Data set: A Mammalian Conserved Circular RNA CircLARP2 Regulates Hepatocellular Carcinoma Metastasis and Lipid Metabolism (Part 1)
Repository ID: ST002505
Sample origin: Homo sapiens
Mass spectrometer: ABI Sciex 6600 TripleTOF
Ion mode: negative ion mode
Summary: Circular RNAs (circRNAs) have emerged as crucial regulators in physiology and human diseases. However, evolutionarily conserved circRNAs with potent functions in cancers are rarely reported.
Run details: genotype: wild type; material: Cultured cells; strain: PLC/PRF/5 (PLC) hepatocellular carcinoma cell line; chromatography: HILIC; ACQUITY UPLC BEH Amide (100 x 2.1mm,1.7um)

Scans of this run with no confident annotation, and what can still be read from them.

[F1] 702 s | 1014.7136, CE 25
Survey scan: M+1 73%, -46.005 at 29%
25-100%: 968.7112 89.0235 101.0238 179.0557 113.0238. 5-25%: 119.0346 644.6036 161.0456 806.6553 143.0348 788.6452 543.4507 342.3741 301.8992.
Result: Ion formula probably C55H100NO15-.

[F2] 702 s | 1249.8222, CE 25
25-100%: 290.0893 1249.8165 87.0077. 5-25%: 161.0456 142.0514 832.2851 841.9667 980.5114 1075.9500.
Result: Ion C64H117N2O21-, likely [M-H]- of C64H118N2O21; structure open.
Assigned peaks: 1249.8165 = C64H117N2O21- precursor | 980.5114 = C46H78NO21- | 290.0893 = C11H16NO8- | 161.0456 = C6H9O5- | 142.0514 = C6H8NO3-
Structure candidates for C64H118N2O21 [M-H]-, most likely first: 0.39 GM3 d18:1/23:0, CCCCCCCCCCCCCC=CC(O)C(COC1OC(CO)C(OC2OC(CO)C(O)C(OC3(C(=O)O)CC(O)C(NC(C)=O)C(C(O)C(O)CO)O3)C2O)C(O)C1O)NC(=O)CCCCCCCCCCCCCCCCCCCCCC | 0.19 GM3 d20:1/21:0, CCCCCCCCCCCCCCCC=CC(O)C(COC1OC(CO)C(OC2OC(CO)C(O)C(OC3(C(=O)O)CC(O)C(NC(C)=O)C(C(O)C(O)CO)O3)C2O)C(O)C1O)NC(=O)CCCCCCCCCCCCCCCCCCCC | 0.42 none of these

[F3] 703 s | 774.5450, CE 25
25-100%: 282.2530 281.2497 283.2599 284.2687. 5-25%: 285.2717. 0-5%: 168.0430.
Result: Ion formula probably C45H77NO7P-. Some main peaks are unassigned, so the spectrum may be mixed. The spectrum may be mixed.

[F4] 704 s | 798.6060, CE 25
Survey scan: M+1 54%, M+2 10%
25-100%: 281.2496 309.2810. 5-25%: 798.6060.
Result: Ion C45H85NO8P-, likely [M-H]- of C45H86NO8P; structure open.
Assigned peaks: 798.6060 = C45H85NO8P- precursor | 309.2810 = C20H37O2- | 281.2496 = C18H33O2-
Structure candidates for C45H86NO8P [M-H]-, most likely first: 0.07 CCCCCCC=CCCCCCCCCCCCC(=O)OC(COC(=O)CCCCCCCCCC=CCCCCCC)COP(=O)(O)OCCN(C)C | 0.05 Pe-nme2(20:1(11Z)/18:1(11Z)), CCCCCCC=CCCCCCCCCCC(=O)OC(COC(=O)CCCCCCCCCC=CCCCCCCCC)COP(=O)(O)OCCN(C)C | 0.88 none of these

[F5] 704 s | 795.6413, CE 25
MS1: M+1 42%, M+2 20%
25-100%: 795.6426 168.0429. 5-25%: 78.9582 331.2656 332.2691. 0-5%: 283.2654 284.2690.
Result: Likely the lipid SM 41:3;O2 (C46H89N2O6P, [M-H]-).
Assigned peaks: 795.6426 = C46H88N2O6P- precursor | 331.2656 = C22H35O2- | 283.2654 = C18H35O2- | 168.0429 = C4H11NO4P-

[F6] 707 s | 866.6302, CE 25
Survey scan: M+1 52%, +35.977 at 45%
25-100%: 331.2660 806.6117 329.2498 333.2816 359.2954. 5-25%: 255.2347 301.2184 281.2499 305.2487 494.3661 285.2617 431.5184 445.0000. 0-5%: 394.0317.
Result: Tentatively the lipid PC O-40:5 (C48H88NO7P, [M+HCOO]-). A better scan would help confirm this.
Assigned peaks: 806.6117 = C47H85NO7P- loss of C2H4O2 | 333.2816 = C22H37O2- | 331.2660 = C22H35O2- | 329.2498 = C22H33O2- | 305.2487 = C20H33O2- | 301.2184 = C20H29O2- | 281.2499 = C18H33O2- | 255.2347 = C16H31O2-

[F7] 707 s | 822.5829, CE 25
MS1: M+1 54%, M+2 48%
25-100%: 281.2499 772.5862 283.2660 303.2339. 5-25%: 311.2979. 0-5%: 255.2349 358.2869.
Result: Tentatively the lipid PC 36:1 (C44H86NO8P, [M+Cl]-). This ion alone may not settle the call.
Assigned peaks: 303.2339 = C20H31O2- | 283.2660 = C18H35O2- | 281.2499 = C18H33O2-

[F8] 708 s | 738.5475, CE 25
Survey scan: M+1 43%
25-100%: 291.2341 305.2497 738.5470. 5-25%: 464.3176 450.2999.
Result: Ion C42H77NO7P-, likely [M-H]- of C42H78NO7P; structure open. Likely class: Glycerophospholipids.
Assigned peaks: 738.5470 = C42H77NO7P- precursor | 450.2999 = C22H45NO6P- | 305.2497 = C20H33O2- | 291.2341 = C19H31O2-

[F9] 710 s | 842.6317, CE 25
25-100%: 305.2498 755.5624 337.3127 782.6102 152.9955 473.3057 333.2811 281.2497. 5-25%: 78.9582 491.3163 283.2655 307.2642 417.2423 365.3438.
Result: Tentatively the lipid PC O-38:3 (C46H88NO7P, [M+HCOO]-). The spectrum may be mixed.
Assigned peaks: 782.6102 = C45H85NO7P- loss of C2H4O2 | 755.5624 = C43H80O8P- loss of C4H9NO | 491.3163 = C25H48O7P- | 473.3057 = C25H46O6P- | 417.2423 = C21H38O6P- | 365.3438 = C24H45O2- | 337.3127 = C22H41O2- | 333.2811 = C22H37O2- | 305.2498 = C20H33O2- | 283.2655 = C18H35O2- | 281.2497 = C18H33O2- | 152.9955 = C3H6O5P-

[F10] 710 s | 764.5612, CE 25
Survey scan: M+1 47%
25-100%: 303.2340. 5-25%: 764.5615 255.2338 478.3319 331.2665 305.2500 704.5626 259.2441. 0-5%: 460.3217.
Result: Ion formula probably C44H79NO7P-.
Assigned peaks: 764.5615 = C44H79NO7P- precursor | 478.3319 = C24H49NO6P- | 460.3217 = C24H47NO5P- | 305.2500 = C20H33O2- | 303.2340 = C20H31O2- | 259.2441 = C19H31- | 255.2338 = C16H31O2-

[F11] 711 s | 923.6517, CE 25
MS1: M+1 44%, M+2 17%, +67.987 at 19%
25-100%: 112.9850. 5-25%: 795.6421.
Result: Composition C49H93N2NaO10P-; not identified further. This ion alone may not settle the call.

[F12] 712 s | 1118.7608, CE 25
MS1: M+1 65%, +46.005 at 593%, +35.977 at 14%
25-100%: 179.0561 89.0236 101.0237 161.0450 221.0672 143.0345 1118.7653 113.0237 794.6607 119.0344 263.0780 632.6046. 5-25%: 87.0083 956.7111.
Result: Ion formula probably C59H108NO18-. This ion alone may not settle the call.

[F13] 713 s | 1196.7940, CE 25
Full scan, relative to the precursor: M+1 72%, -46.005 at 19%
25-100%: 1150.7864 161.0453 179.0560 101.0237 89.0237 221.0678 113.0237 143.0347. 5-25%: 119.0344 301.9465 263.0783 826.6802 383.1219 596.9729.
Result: Ion formula probably C61H114NO21-.
Assigned peaks: 1150.7864 = C60H112NO19- loss of CH2O2 | 826.6802 = C48H92NO9- | 383.1219 = C14H23O12- | 263.0783 = C10H15O8- | 221.0678 = C8H13O7- | 179.0560 = C6H11O6- | 161.0453 = C6H9O5- | 143.0347 = C6H7O4- | 119.0344 = C4H7O4-

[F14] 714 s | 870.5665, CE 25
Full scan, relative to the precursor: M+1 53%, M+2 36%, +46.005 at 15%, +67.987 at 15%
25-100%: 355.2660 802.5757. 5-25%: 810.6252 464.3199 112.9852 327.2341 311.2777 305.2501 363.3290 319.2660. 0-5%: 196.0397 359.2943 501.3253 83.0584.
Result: Tentatively the lipid PE O-42:7 (C47H82NO7P, [M-H+HCOONa]-). This ion alone may not settle the call.
Assigned peaks: 501.3253 = C30H45O6- | 363.3290 = C24H43O2- | 359.2943 = C22H40NaO2- | 355.2660 = C24H35O2- | 327.2341 = C22H31O2- | 319.2660 = C21H35O2- | 305.2501 = C20H33O2- | 196.0397 = C5H11NO5P- | 112.9852 = C2H2NaO4-

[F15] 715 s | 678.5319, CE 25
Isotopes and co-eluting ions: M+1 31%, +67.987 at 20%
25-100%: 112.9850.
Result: Ion formula probably C38H73NNaO7-. This ion alone may not settle the call.

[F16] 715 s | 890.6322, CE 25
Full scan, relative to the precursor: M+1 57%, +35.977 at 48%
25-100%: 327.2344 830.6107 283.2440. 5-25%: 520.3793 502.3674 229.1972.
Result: Tentatively the lipid PC O-42:7 (C50H88NO7P, [M+HCOO]-).
Assigned peaks: 830.6107 = C49H85NO7P- loss of C2H4O2 | 520.3793 = C27H55NO6P- | 502.3674 = C27H53NO5P- | 327.2344 = C22H31O2- | 283.2440 = C21H31- | 229.1972 = C17H25-

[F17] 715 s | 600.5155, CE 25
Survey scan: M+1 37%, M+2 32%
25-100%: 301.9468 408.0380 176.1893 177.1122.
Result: Composition C36H71ClNO3-; not identified further. This ion alone may not settle the call. Some main peaks are unassigned, so the spectrum may be mixed.

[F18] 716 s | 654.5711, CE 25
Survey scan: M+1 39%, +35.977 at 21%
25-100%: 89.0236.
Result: Ion formula probably C39H76NO6-. This ion alone may not settle the call.

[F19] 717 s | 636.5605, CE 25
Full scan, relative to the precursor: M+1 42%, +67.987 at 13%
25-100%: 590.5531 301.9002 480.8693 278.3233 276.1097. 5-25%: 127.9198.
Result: Ion formula probably C39H74NO5-. Some main peaks are unassigned, so the spectrum may be mixed.

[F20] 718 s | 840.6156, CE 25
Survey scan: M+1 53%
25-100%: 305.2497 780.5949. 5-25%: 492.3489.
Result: Ion C47H87NO9P-, likely [M+HCOO]- of C46H86NO7P; structure open. Likely class: Glycerophospholipids.
Assigned peaks: 780.5949 = C45H83NO7P- loss of C2H4O2 | 492.3489 = C25H51NO6P- | 305.2497 = C20H33O2-

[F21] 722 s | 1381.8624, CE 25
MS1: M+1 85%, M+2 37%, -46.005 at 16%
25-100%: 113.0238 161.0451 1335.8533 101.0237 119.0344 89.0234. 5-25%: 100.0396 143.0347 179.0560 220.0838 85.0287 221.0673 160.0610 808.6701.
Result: Composition C69H125N2O25-; not identified further.

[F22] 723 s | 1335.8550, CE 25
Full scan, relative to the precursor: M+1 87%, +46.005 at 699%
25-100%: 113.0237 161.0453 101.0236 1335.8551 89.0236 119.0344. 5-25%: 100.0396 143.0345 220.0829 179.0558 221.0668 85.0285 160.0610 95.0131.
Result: Ion formula probably C68H123N2O23-.

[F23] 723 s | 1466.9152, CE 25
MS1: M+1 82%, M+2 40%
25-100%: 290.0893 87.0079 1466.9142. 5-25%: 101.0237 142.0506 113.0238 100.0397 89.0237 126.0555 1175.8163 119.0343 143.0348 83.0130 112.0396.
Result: [M-H]- of C73H133N3O26; a weak lead is GM2 d20:1/22:0, CCCCCCCCCCCCCCCC=CC(O)C(COC1OC(CO)C(OC2OC(CO)C(OC3OC(CO)C(O)C(O)C3NC(C)=O)C(OC3(C(=O)O)CC(O)C(NC(C)=O)C(C(O)C(O)CO)O3)C2O)C(O)C1O)NC(=O)CCCCCCCCCCCCCCCCCCCCC or something close to it. Likely class: Sphingolipids.
Assigned peaks: 1466.9142 = C73H132N3O26- precursor | 290.0893 = C11H16NO8- | 143.0348 = C6H7O4- | 142.0506 = C6H8NO3- | 126.0555 = C6H8NO2-
Structure candidates for C73H133N3O26 [M-H]-, most likely first: 0.30 GM2 d18:1/24:0, CCCCCCCCCCCCCC=CC(O)C(COC1OC(CO)C(OC2OC(CO)C(OC3OC(CO)C(O)C(O)C3NC(C)=O)C(OC3(C(=O)O)CC(O)C(NC(C)=O)C(C(O)C(O)CO)O3)C2O)C(O)C1O)NC(=O)CCCCCCCCCCCCCCCCCCCCCCC | 0.14 GM2 d20:1/22:0, CCCCCCCCCCCCCCCC=CC(O)C(COC1OC(CO)C(OC2OC(CO)C(OC3OC(CO)C(O)C(O)C3NC(C)=O)C(OC3(C(=O)O)CC(O)C(NC(C)=O)C(C(O)C(O)CO)O3)C2O)C(O)C1O)NC(=O)CCCCCCCCCCCCCCCCCCCCC | 0.56 none of these

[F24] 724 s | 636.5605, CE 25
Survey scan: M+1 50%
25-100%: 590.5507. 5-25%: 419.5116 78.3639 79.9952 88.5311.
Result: Composition C39H74NO5-; not identified further. A better scan would help confirm this.

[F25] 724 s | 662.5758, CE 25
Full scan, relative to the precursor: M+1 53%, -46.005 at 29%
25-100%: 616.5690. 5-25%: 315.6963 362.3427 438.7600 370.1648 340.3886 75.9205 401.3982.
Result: Ion formula probably C41H76NO5-.

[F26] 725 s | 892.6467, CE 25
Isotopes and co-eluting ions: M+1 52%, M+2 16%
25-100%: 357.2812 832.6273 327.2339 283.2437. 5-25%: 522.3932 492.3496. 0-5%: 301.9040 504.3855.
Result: Likely the lipid PC O-42:6 (C50H90NO7P, [M+HCOO]-).
Assigned peaks: 832.6273 = C49H87NO7P- loss of C2H4O2 | 522.3932 = C27H57NO6P- | 504.3855 = C27H55NO5P- | 357.2812 = C24H37O2- | 327.2339 = C22H31O2- | 283.2437 = C21H31-

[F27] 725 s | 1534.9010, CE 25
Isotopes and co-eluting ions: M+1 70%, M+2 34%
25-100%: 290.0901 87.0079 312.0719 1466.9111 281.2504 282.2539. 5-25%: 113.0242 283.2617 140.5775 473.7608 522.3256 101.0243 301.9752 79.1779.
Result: Ion formula probably C74H133N3NaO28-. This ion alone may not settle the call.
Assigned peaks: 312.0719 = C11H15NNaO8- | 301.9752 = C4H4N3O13- | 290.0901 = C11H16NO8- | 282.2539 = C14H33N3NaO- | 281.2504 = C18H33O2- | 113.0242 = C5H5O3- | 101.0243 = C4H5O3-

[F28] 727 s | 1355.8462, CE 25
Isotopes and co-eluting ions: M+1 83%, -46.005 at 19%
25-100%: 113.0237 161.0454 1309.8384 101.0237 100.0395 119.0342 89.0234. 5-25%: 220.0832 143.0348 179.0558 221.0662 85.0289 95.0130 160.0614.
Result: Composition C67H123N2O25-; not identified further.

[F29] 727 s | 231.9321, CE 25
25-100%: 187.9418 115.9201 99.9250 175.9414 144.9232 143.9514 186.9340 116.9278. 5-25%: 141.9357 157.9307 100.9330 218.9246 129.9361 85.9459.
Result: Likely inorganic or metal-containing ion.
